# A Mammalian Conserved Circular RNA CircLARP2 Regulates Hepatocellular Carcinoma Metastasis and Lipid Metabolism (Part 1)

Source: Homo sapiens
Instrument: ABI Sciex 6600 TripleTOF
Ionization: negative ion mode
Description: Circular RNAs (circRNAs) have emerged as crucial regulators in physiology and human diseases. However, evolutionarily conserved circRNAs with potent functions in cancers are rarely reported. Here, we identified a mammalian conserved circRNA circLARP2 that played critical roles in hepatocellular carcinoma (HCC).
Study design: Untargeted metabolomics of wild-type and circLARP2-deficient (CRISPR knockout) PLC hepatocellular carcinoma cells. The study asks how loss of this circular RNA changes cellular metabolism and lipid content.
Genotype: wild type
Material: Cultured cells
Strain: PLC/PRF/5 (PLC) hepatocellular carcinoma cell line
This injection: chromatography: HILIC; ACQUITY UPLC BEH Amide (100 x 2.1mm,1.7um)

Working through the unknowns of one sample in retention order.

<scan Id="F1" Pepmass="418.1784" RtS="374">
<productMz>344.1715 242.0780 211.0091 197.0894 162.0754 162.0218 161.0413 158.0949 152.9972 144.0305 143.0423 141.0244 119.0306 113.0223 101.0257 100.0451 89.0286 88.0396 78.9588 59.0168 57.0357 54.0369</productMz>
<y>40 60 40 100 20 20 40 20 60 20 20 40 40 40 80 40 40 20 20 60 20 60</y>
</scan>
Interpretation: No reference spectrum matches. No formula scored well. By mass alone: 88.0396 C3H6NO2-, 57.0357 C3H5O-.

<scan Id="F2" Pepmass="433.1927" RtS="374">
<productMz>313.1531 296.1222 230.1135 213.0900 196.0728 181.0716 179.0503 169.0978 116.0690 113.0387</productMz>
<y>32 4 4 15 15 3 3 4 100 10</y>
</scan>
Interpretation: Ion C17H29N4O9-, likely [M-H]- of C17H30N4O9; structure open. Confidence 0.74.
Assigned peaks: m/z 113.0387 C9H5- | m/z 196.0728 C8H10N3O3-

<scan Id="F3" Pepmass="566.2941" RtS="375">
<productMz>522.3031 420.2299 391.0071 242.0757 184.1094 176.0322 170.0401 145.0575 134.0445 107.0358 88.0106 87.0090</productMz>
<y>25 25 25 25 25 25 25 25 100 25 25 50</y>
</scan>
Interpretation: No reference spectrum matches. No formula scored well. Mass differences fit CO2 to 522.3031. By mass alone: 87.0090 C3H3O3-.

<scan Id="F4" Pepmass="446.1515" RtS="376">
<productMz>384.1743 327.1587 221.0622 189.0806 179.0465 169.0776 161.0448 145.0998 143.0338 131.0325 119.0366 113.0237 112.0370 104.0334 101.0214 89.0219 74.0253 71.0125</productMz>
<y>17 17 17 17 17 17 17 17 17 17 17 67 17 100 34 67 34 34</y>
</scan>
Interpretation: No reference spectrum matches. No formula scored well. By mass alone: 74.0253 C2H4NO2-, 71.0125 C3H3O2-. Often a marker: 74.0253 (glycinate); isomers are possible.

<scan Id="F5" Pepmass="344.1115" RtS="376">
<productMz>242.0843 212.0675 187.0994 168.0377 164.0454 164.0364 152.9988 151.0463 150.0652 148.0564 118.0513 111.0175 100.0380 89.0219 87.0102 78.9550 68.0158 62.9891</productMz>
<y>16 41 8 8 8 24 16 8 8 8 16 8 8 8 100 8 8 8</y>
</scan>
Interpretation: Best ion formula, uncertain: C13H18N3O8-. This scan alone may not settle the call. Confidence 0.64.
Assigned peaks: m/z 87.0102 C3H3O3- | m/z 118.0513 C4H8NO3- | m/z 164.0364 C8H6NO3- (loss of C5H12N2O5) | m/z 164.0454 C7H6N3O2- (loss of C6H12O6) | m/z 212.0675 C8H10N3O4- (loss of C5H8O4)

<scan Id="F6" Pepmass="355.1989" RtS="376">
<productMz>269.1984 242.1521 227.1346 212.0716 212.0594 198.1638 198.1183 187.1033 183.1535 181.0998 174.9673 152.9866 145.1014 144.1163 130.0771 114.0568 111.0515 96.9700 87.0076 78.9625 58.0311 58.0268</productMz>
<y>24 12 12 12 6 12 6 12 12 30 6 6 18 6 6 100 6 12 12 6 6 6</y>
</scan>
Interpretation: Best ion formula, uncertain: C16H27N4O5-. Confidence 0.57.
Assigned peaks: m/z 58.0311 C2H4NO- | m/z 114.0568 C5H8NO2- | m/z 145.1014 C11H13- | m/z 181.0998 C9H13N2O2- (loss of C7H14N2O3) | m/z 212.0716 C13H10NO2- (loss of C3H17N3O3) | m/z 227.1346 C6H19N4O5- (loss of C10H8) | m/z 242.1521 C11H20N3O3- (loss of C5H7NO2) | m/z 269.1984 C13H25N4O2- (loss of C3H2O3)

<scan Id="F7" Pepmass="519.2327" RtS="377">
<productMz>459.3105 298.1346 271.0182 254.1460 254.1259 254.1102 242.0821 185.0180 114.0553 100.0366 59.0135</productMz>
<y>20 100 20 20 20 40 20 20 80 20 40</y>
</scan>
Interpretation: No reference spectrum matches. Ranked ion formulas (unconfirmed): C30H35N2O4S- (93% of fragment height). By mass alone: 59.0135 C2H3O2-.

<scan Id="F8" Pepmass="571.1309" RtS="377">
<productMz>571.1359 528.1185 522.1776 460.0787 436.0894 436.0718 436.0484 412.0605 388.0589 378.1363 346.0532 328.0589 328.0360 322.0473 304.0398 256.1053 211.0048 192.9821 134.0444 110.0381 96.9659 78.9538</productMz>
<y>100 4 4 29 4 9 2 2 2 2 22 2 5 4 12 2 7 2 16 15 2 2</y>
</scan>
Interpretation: [M-H]- of C19H25N8O11P; probably CpA, Nc1ccn(C2OC(CO)C(OP(=O)(O)OCC3OC(n4cnc5c(N)ncnc54)C(O)C3O)C2O)c(=O)n1 or a near isomer. Confidence 0.75.
Ranked candidates for C19H25N8O11P [M-H]-: CpA, Nc1ccn(C2OC(CO)C(OP(=O)(O)OCC3OC(n4cnc5c(N)ncnc54)C(O)C3O)C2O)c(=O)n1 22% | Nc1ccn(C2OC(COP(=O)(O)OC3C(CO)OC(n4cnc5c(N)ncnc54)C3O)C(O)C2O)c(=O)n1 17% | Nc1ccn(C2OC(COP(=O)(O)OC3C(O)C(CO)OC3n3cnc4c(N)ncnc43)C(O)C2O)c(=O)n1 12% | Nc1ccn(C2OC(CO)C(O)C2OP(=O)(O)OCC2OC(n3cnc4c(N)ncnc43)C(O)C2O)c(=O)n1 4% | Nc1ccn(C2OC(COP(=O)(O)OC3C(O)C(CO)OC3n3cnc4ncnc(N)c43)C(O)C2O)c(=O)n1 4% | other 41%

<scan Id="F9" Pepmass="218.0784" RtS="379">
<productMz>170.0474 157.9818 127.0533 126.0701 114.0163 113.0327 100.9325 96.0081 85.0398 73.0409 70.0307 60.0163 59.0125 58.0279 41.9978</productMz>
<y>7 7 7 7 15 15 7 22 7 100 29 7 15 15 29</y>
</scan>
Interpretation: Best ion formula, uncertain: C7H12N3O5-. This scan alone may not settle the call. Confidence 0.72.
Assigned peaks: m/z 41.9978 CNO- (loss of C6H12N2O4) | m/z 70.0307 C3H4NO- (loss of C4H8N2O4) | m/z 73.0409 C2H5N2O- (loss of C5H7NO4) | m/z 85.0398 C3H5N2O- (loss of C4H7NO4) | m/z 96.0081 C4H2NO2- (loss of C3H10N2O3)
Ranked candidates for C7H13N3O5 [M-H]-: Ser-Asn, NC(=O)CC(NC(=O)C(N)CO)C(=O)O 29% | Ser-Gly-Gly, NC(CO)C(=O)NCC(=O)NCC(=O)O 3% | other 68%

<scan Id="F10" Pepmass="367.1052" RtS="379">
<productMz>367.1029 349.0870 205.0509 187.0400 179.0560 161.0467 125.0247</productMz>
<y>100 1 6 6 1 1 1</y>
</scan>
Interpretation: [M-H]- of C17H20O9; probably CC(=O)OC1C(O)C(CO)OC(O)C1OC(=O)C=Cc1ccc(O)cc1 or a near isomer. This scan alone may not settle the call. Confidence 0.71.
Assigned peaks: m/z 125.0247 C6H5O3- | m/z 161.0467 C6H9O5- | m/z 179.0560 C6H11O6- (loss of C11H8O3) | m/z 187.0400 C11H7O3- (loss of C6H12O6) | m/z 205.0509 C11H9O4- (loss of C6H10O5) | m/z 367.1029 precursor
Ranked candidates for C17H20O9 [M-H]-: CC(=O)OC1C(O)C(CO)OC(O)C1OC(=O)C=Cc1ccc(O)cc1 32% | CC(=O)OC1C(O)OC(CO)C(OC(=O)C=Cc2ccc(O)cc2)C1O 4% | other 64%

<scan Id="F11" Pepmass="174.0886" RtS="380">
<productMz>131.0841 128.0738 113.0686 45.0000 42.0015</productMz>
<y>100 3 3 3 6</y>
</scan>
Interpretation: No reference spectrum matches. Ranked ion formulas (unconfirmed): C6H12N3O3- (40% of fragment height).

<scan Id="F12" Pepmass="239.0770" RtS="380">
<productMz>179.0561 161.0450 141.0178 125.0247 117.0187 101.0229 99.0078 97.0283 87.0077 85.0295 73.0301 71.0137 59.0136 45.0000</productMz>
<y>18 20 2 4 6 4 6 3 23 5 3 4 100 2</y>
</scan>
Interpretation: [M+CH3COO]- of C6H12O6; probably myo-Inositol, OC1C(O)C(O)C(O)C(O)C1O or a near isomer. Likely class: Organooxygen compounds. Confidence 0.71.
Assigned peaks: m/z 59.0136 C2H3O2- (loss of C6H12O6) | m/z 71.0137 C3H3O2- (loss of C5H12O6) | m/z 85.0295 C4H5O2- (loss of C4H10O6) | m/z 87.0077 C3H3O3- (loss of C5H12O5) | m/z 99.0078 C4H3O3- (loss of C4H12O5) | m/z 117.0187 C4H5O4- (loss of C4H10O4) | m/z 161.0450 C6H9O5- (loss of C2H6O3) | m/z 179.0561 C6H11O6- (loss of C2H4O2)
Ranked candidates for C6H12O6 [M+CH3COO]-: myo-Inositol, OC1C(O)C(O)C(O)C(O)C1O 71% | other 29%

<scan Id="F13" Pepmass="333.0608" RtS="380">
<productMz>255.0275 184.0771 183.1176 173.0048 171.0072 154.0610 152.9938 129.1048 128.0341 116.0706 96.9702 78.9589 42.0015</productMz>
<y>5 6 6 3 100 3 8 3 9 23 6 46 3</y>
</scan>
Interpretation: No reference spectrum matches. Ranked ion formulas (unconfirmed): C10H14N4O7P- (78% of fragment height). Mass differences fit C6H10O5 to 171.0072. By mass alone: 116.0706 C5H10NO2-.

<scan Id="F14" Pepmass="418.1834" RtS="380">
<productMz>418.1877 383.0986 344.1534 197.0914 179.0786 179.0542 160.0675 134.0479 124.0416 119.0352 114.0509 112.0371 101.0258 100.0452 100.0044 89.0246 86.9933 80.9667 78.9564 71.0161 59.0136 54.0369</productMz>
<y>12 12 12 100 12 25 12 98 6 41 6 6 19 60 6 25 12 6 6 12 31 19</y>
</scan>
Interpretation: Ion C17H28N3O9-, likely [M-H]- of C17H29N3O9; structure open. This scan alone may not settle the call. Confidence 0.77.
Assigned peaks: m/z 59.0136 C2H3O2- | m/z 89.0246 C3H5O3- | m/z 100.0044 C3H2NO3- | m/z 101.0258 C4H5O3- | m/z 119.0352 C4H7O4- | m/z 124.0416 C6H6NO2- | m/z 197.0914 C9H13N2O3- | m/z 418.1877 precursor
Ranked candidates for C17H29N3O9 [M-H]-: CC(=O)NC1C(OC(C)C(N)C(=O)N2CCCC2C(=O)O)OC(CO)C(O)C1O (in silico) 8% | CC(=O)NC1C(OC(C)C(NC(=O)C2CCCN2)C(=O)O)OC(CO)C(O)C1O (in silico) 5% | other 87%

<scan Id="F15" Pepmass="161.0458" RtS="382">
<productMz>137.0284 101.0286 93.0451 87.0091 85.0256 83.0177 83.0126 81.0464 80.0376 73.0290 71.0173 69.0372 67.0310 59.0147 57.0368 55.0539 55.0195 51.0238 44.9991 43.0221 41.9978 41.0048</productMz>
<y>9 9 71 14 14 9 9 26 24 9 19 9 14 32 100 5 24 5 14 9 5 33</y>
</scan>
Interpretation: The ion is C6H9O5-. This scan alone may not settle the call. Much of the strong signal is not assigned to this ion.

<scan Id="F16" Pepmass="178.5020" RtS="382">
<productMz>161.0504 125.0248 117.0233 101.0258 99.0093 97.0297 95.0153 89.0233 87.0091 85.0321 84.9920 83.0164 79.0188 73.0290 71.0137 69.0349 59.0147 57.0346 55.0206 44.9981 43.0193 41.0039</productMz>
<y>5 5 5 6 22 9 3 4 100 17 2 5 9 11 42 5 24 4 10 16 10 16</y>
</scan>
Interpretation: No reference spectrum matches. No formula scored well. The spectrum may be mixed.

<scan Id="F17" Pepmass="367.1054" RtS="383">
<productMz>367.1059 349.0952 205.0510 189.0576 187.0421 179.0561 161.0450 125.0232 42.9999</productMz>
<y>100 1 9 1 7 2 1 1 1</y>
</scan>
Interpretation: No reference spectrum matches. Ranked ion formulas (unconfirmed): C14H23O9S- (93% of fragment height). Mass differences fit H2O to 349.0952, C6H10O5 to 205.0510, C6H12O6 to 187.0421.

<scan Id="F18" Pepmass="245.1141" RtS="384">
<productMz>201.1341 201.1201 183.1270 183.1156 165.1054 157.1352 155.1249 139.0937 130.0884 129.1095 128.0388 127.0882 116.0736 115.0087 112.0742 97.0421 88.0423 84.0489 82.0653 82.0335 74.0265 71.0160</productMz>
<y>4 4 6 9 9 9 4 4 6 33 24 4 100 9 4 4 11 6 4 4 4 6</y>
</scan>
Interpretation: Best ion formula, uncertain: C10H17N2O5-. Much of the strong signal is not assigned to this ion.

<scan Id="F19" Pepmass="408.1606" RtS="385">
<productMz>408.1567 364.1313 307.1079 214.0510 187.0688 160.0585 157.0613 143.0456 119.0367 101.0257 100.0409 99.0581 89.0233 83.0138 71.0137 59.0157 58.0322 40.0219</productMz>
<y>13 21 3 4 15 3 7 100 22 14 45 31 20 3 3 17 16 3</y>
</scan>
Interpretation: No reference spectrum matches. No formula scored well. By mass alone: 100.0409 C4H6NO2-, 89.0233 C3H5O3-. Often a marker: 89.0233 (lactate); isomers are possible.

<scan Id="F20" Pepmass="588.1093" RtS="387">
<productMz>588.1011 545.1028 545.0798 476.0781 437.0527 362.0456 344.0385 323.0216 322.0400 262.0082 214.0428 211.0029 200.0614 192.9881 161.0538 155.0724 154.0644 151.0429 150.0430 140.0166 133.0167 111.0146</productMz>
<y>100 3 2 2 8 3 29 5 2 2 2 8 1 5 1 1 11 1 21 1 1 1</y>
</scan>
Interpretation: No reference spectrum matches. Ranked ion formulas (unconfirmed): C18H27N3O17P- (95% of fragment height). Mass differences fit HNCO to 545.1028.

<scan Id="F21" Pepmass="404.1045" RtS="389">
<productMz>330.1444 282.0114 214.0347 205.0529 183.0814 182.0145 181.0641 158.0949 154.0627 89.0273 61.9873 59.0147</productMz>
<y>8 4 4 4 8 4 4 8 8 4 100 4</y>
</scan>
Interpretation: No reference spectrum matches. No formula scored well.

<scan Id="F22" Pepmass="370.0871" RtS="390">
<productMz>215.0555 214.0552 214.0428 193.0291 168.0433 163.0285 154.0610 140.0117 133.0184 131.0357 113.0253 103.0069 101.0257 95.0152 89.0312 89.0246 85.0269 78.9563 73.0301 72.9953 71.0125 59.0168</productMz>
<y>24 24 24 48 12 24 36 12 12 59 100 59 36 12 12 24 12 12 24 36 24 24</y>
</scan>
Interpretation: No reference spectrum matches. Ranked ion formulas (unconfirmed): C15H17FN3O5S- (100% of fragment height). By mass alone: 113.0253 C5H5O3-, 89.0246 C3H5O3-, 73.0301 C3H5O2-, 71.0125 C3H3O2-. Often a marker: 113.0253 (hexuronic acid or hexose fragment), 89.0246 (lactate); isomers are possible.
